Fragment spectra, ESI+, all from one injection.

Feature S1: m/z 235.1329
> 50 %: 145.1013 [C11H13+ loss of C3H6O3]. 10–50 %: 187.1120 [C13H15O+ loss of CH4O2] / 159.1169 [C12H15+ loss of C2H4O3] / 157.1013 [C12H13+ loss of C2H6O3] / 131.0855 [C10H11+ loss of C4H8O3] / 173.1327 [C13H17+ loss of CH2O3] / 156.0935 [C12H12+•] / 143.0856 [C11H11+ loss of C3H8O3] / 171.1170 [C13H15+ loss of CH2O2 + H2O] / 105.0698 [C8H9+ loss of C6H10O3] / 117.0698 [C9H9+ loss of C5H10O3] / 205.1225 [C13H17O2+ loss of CH2O] / 119.0854 [C9H11+ loss of C5H8O3] / 129.0699 [C10H9+ loss of C4H10O3] / 142.0778 [C11H10+•]. ≤ 10 %: 130.0777 / 147.1169 [C11H15+ loss of C3H4O3] / 199.1119 [C14H15O+ loss of 2 H2O].
Annotation?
Ion C14H19O3+, likely [M+H]+ of C14H18O3; structure open. Observed at 7.8 min.
Candidates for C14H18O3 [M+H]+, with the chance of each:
  Pterosin G, Cc1cc2c(c(C)c1CCO)C(=O)C(CO)C2 11%
  CC1=CC2CC(C)(C)C(O)C2C2=C1COC2=O 4%
  not listed 85%

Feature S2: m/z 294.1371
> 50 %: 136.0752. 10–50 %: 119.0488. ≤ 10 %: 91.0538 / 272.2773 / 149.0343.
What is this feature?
Small ions: 136.0752 C8H10NO+, 91.0538 C7H7+. Often a marker: 136.0752 (tyrosine immonium); isomers are possible. Ranked ion formulas (unconfirmed): C15H21ClN3O+ (score 0.49, explains 90%); C12H24NO5S+ (score 0.20, explains 81%). Observed at 7.0 min.

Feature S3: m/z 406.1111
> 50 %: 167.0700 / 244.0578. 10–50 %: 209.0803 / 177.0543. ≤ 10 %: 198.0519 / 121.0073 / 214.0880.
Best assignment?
Losses from the precursor: C6H10O5 to 244.0578. Small ions: 167.0700 C9H11O3+. Ranked ion formulas (unconfirmed): C12H25NO12P+ (score 0.11, explains 93%). Observed at 7.1 min.

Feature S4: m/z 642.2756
> 50 %: 209.0809 [C11H13O4+] / 181.0859 [C10H13O3+] / 149.0598 [C9H9O2+]. 10–50 %: 177.0546 [C10H9O3+]. ≤ 10 %: 193.0862 [C11H13O3+] / 121.0649 [C8H9O+] / 191.0698 [C11H11O3+] / 153.0910 [C9H13O2+] / 85.0282 [C4H5O2+] / 163.0393 [C9H7O3+] / 210.0880 / 224.1129 / 145.0498 / 167.0701 / 182.0941 / 414.6835 / 163.0752.
What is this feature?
Ion C30H44NO14+, likely [M+NH4]+ of C30H40O14; structure open. Observed at 7.7 min.

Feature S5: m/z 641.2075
> 50 %: 151.0386 [C8H7O3+] / 209.0805 [C11H13O4+]. 10–50 %: 152.0418 / 181.0854 [C10H13O3+] / 177.0543 [C10H9O3+] / 149.0593 [C9H9O2+] / 153.0903 [C9H13O2+]. ≤ 10 %: 224.1129 / 121.0645 [C8H9O+] / 191.0698 [C11H11O3+] / 504.3331 / 583.6694 / 167.0707 [C9H11O3+] / 209.9193.
Annotation?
Ion C29H37O16+, likely [M+H]+ of C29H36O16; structure open. Observed at 7.4 min.

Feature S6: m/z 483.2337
> 50 %: 321.1807 [C17H25N2O4+ loss of C6H10O5]. 10–50 %: 483.2340 [C23H35N2O9+ precursor] / 304.1542 [C17H22NO4+ loss of C6H13NO5]. ≤ 10 %: 321.1376 / 277.1886 / 262.1438 / 366.9293 / 158.9139 / 339.8358 / 366.7986 / 321.2140.
Which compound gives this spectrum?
Tentative composition C23H35N2O9+. Observed at 7.4 min.

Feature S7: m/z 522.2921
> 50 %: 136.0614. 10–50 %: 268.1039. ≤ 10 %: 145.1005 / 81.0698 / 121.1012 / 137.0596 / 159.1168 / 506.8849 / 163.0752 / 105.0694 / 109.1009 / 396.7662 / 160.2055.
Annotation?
Small ions: 159.1168 C12H15+, 145.1005 C11H13+, 137.0596 C8H9O2+, 136.0614 C5H6N5+, 121.1012 C9H13+, 81.0698 C6H9+. Often a marker: 136.0614 (protonated adenine); isomers are possible. Ranked ion formulas (unconfirmed): C25H40N5O7+ (score 0.18, explains 84%). Observed at 7.2 min.

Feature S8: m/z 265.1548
> 50 %: 120.0803 [C8H10N+ loss of C6H11NO3]. 10–50 %: 166.0855 [C9H12NO2+ loss of C5H9NO]. ≤ 10 %: 145.0642 [C10H9O+ loss of C4H12N2O2] / 131.0489 [C9H7O+ loss of C5H14N2O2] / 113.9781.
Best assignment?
Ion C14H21N2O3+, likely [M+H]+ of C14H20N2O3; structure open. Class: Carboxylic acids and derivatives. Observed at 7.2 min.
Candidates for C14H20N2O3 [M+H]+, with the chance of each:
  Valylphenylalanine, CC(C)C(N)C(=O)NC(Cc1ccccc1)C(=O)O 14%
  2-(butan-2-ylcarbamoylamino)-3-phenylpropanoic acid, CCC(C)NC(=O)NC(Cc1ccccc1)C(=O)O 3%
  Phenamide, CC(C)(N)CC(=O)NC(Cc1ccccc1)C(=O)O 3%
  not listed 80%

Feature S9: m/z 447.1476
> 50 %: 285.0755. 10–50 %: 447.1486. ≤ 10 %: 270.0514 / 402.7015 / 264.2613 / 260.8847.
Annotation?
Ranked ion formulas (unconfirmed): C23H27O7S+ (score 0.09, explains 69%). Observed at 6.9 min.

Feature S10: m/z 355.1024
> 50 %: 105.0330 [C7H5O+]. 10–50 %: 179.0702 [C10H11O3+ loss of C6H8O6] / 85.0280 [C4H5O2+] / 141.0178 [C6H5O4+]. ≤ 10 %: 123.0435 [C7H7O2+] / 113.0228 [C5H5O3+] / 131.0333 [C5H7O4+] / 101.0229 [C4H5O3+] / 103.0387 / 159.0285 / 95.0488 / 162.0679 / 208.2605 / 156.2051 / 201.0547.
Annotation?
Likely O=C(OCC(O)COC1OC(C(=O)O)C(O)C(O)C1O)c1ccccc1 or a close isomer (C16H20O10, [M+H-H2O]+). Class: Organooxygen compounds. Observed at 7.8 min.
Candidates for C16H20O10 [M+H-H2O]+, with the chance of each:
  O=C(OCC(O)COC1OC(C(=O)O)C(O)C(O)C1O)c1ccccc1 36%
  O=C(OCC(CO)OC1OC(C(=O)O)C(O)C(O)C1O)c1ccccc1 (in silico) 4%
  not listed 60%

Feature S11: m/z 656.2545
> 50 %: 223.0598 [C11H11O5+]. 10–50 %: 209.0806 [C11H13O4+] / 177.0537 [C10H9O3+]. ≤ 10 %: 181.0851 [C10H13O3+] / 210.0874 / 149.0595 [C9H9O2+] / 167.9967.
What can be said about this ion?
Tentative composition C30H42NO15+. Observed at 7.9 min.

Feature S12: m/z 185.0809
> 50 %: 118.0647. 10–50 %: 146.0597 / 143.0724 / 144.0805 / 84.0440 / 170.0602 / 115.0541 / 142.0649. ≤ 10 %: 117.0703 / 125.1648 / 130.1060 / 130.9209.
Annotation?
Small ions: 142.0649 C10H8N+, 118.0647 C8H8N+. Observed at 6.8 min.

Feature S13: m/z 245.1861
> 50 %: 86.0960 [C5H12N+ loss of C7H13NO3]. 10–50 %: 173.5184 / 173.4996. ≤ 10 %: 117.2938 / 193.0117 / 241.4314 / 155.9369.
Annotation?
Ion C12H25N2O3+, likely [M+H]+ of C12H24N2O3; structure open. Class: Carboxylic acids and derivatives. Observed at 7.1 min.
Candidates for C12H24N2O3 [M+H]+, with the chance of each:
  Leucylleucine, CC(C)CC(N)C(=O)NC(CC(C)C)C(=O)O 30%
  not listed 70%

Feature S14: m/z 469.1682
> 50 %: 232.0706 [C11H13NaO4+•] / 469.1681 [C20H30NaO11+ precursor]. 10–50 %: 259.0786 [C9H16NaO7+] / 438.1503 / 439.1584 / 185.0418 [C6H10NaO5+] / 201.0364 [C6H10NaO6+]. ≤ 10 %: 275.0878 [C13H16NaO5+ loss of C7H14O6] / 203.0528 [C6H12NaO6+] / 113.0206 [C3H6NaO3+] / 192.1023 / 114.0078.
Annotation?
[M+Na]+ of C20H30O11; a weak lead is COc1cc(C=CCO)cc(OC)c1OC(CO)COC1OC(CO)C(O)C(O)C1O or something close to it. Class: Organooxygen compounds. Observed at 7.7 min.
Candidates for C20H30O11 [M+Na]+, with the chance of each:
  COc1cc(C=CCO)cc(OC)c1OC(CO)COC1OC(CO)C(O)C(O)C1O 65%
  not listed 35%

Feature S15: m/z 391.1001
> 50 %: 177.0543 [C10H9O3+]. 10–50 %: 199.0362 [C10H8NaO3+ loss of C7H12O6] / 215.0522 [C7H12NaO6+ loss of C10H8O3] / 145.0283 [C9H5O2+]. ≤ 10 %: 197.0425 / 373.0877 [C17H18NaO8+ loss of H2O] / 136.0608 / 190.7758 / 385.4343 / 117.0729 / 363.3015.
Which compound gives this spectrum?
Tentatively 3-O-Feruloylquinic acid, COc1cc(C=CC(=O)OC2CC(O)(C(=O)O)CC(O)C2O)ccc1O (C17H20O9, [M+Na]+). Class: Organooxygen compounds. Observed at 7.2 min.
Candidates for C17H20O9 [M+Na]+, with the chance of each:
  3-O-Feruloylquinic acid, COc1cc(C=CC(=O)OC2CC(O)(C(=O)O)CC(O)C2O)ccc1O 70%
  4-Feruloylquinic acid, COc1cc(C=CC(=O)OC2C(O)CC(O)(C(=O)O)CC2O)ccc1O 9%
  not listed 21%

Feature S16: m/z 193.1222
> 50 %: 135.0436 [C8H7O2+ loss of C4H10]. 10–50 %: 107.0486 [C7H7O+ loss of C5H10O] / 134.1039. ≤ 10 %: 188.1452.
Which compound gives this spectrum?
Ion C12H17O2+, likely [M+H]+ of C12H16O2; structure open. Observed at 6.8 min.
Candidates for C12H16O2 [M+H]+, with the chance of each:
  Benzyl isovalerate, CC(C)CC(=O)OCc1ccccc1 14%
  not listed 86%

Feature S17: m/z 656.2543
> 50 %: 223.0597 [C11H11O5+] / 209.0804 [C11H13O4+]. 10–50 %: 177.0541 [C10H9O3+] / 181.0854 [C10H13O3+] / 149.0594 [C9H9O2+]. ≤ 10 %: 105.9068 / 192.0767 / 163.0381 [C9H7O3+] / 210.0885 / 195.0648 [C10H11O4+] / 241.9879.
Which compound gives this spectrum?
Tentative composition C30H42NO15+. Observed at 7.0 min.

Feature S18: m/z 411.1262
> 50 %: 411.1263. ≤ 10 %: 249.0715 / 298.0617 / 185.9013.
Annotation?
Ion C17H24NaO10+, likely [M+Na]+ of C17H24O10; structure open. Observed at 6.9 min.

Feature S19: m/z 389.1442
> 50 %: 181.0491 [C9H9O4+] / 155.0698 [C8H11O3+]. 10–50 %: 227.0910 [C11H15O5+ loss of C6H10O5] / 209.0806 [C11H13O4+ loss of C6H12O6] / 140.0463 [C7H8O3+•]. ≤ 10 %: 86.0959 / 123.0436 [C7H7O2+] / 171.0648 [C8H11O4+] / 181.0866 / 143.1173 / 85.0282 / 367.9985 / 375.4008 / 97.0804 / 88.9369 / 173.0793 / 286.2299.
What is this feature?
[M+H]+ of C17H24O10; a weak lead is COc1cc(C(=O)CCOC2OC(CO)C(O)C(O)C2O)cc(OC)c1O or something close to it. Observed at 7.0 min.
Candidates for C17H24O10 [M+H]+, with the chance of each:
  COc1cc(C(=O)CCOC2OC(CO)C(O)C(O)C2O)cc(OC)c1O 22%
  not listed 78%

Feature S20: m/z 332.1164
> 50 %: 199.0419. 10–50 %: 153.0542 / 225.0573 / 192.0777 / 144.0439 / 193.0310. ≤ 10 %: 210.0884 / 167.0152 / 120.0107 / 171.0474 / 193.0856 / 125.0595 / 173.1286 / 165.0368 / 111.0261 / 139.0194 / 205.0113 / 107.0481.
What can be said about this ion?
Ranked ion formulas (unconfirmed): C14H22NO6S+ (score 0.54, explains 77%). If right, neutral C14H21NO6S, [M+H]+. Under C14H22NO6S+: assigned ions: 225.0573 C11H13O3S+, 199.0419 C9H11O3S+, 193.0856 C11H13O3+, 171.0474 C8H11O2S+, 167.0152 C8H7O2S+, 153.0542 C8H9O3+, 144.0439 C9H6NO+, 125.0595 C7H9O2+, 120.0107 C3H6NO2S+. Observed at 7.0 min.

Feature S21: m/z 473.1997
> 50 %: 473.1996 [C20H34NaO11+ precursor]. 10–50 %: 273.0953 [C12H17O7+] / 311.1461 [C14H24NaO6+ loss of C6H10O5]. ≤ 10 %: 429.2085 [C19H34NaO9+ loss of CO2] / 327.1419 [C16H23O7+ loss of C4H11NaO4] / 179.0327 [C9H7O4+] / 205.9909 / 109.1099 / 270.9088.
Identity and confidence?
Ion C20H34NaO11+, likely [M+Na]+ of C20H34O11; structure open. Observed at 7.1 min.

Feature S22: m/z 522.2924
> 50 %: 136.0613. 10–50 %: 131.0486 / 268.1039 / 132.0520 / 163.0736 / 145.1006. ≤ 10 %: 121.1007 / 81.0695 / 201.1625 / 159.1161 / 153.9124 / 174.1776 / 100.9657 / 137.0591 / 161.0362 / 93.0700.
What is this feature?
Small ions: 159.1161 C12H15+, 145.1006 C11H13+, 137.0591 C8H9O2+, 136.0613 C5H6N5+, 121.1007 C9H13+, 93.0700 C7H9+, 81.0695 C6H9+. Often a marker: 136.0613 (protonated adenine); isomers are possible. Observed at 7.7 min.

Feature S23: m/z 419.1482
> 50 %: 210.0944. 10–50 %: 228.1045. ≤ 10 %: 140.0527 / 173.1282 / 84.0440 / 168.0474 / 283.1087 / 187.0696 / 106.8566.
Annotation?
Small ions: 173.1282 C8H17N2O2+, 84.0440 C4H6NO+. Ranked ion formulas (unconfirmed): C17H27N2O8S+ (score 0.31, explains 79%). Observed at 7.8 min.

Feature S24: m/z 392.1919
> 50 %: 167.0703 [C9H11O3+] / 195.1015 [C11H15O3+ loss of C6H15NO6] / 163.0754 [C10H11O2+]. 10–50 %: 213.1121 [C11H17O4+ loss of C6H13NO5] / 107.0490 [C7H7O+]. ≤ 10 %: 135.0805 [C9H11O+] / 85.0285 [C4H5O2+].
Annotation?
[M+NH4]+ of C17H26O9; a weak lead is Dihydrosyringin, COc1cc(CCCO)cc(OC)c1OC1OC(CO)C(O)C(O)C1O or something close to it. Class: Organooxygen compounds. Observed at 7.7 min.
Candidates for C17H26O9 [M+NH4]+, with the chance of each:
  Dihydrosyringin, COc1cc(CCCO)cc(OC)c1OC1OC(CO)C(O)C(O)C1O 59%
  not listed 41%

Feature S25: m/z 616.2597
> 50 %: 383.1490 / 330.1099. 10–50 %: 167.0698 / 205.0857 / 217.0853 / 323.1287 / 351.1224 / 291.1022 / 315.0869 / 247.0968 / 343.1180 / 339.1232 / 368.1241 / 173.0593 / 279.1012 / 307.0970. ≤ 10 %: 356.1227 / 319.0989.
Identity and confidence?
Composition C28H42NO14+; not identified further. Observed at 7.2 min.

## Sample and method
Organism: Sorghum bicolor
Mass spectrometer: Orbitrap Fusion
Preparation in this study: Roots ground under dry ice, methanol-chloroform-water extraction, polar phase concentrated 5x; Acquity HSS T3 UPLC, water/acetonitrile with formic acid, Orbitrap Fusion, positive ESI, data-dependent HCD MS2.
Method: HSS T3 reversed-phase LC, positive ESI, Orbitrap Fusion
Material: root
Strain: accession PI29
Project: Sorghum Root Metabolomics
Tags: Sorghum, root, plant
MassIVE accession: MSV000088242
